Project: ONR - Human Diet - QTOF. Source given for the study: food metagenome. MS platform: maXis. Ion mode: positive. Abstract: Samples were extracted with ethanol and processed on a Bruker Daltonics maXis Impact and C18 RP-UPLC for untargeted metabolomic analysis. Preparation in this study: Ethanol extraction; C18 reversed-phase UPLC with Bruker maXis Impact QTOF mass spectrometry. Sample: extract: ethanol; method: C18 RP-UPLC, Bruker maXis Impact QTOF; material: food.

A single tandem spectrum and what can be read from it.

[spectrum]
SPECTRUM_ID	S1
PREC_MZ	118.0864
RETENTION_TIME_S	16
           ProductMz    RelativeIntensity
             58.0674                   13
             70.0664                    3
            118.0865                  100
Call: The ion is C5H12NO2+. This scan alone may not settle the call.
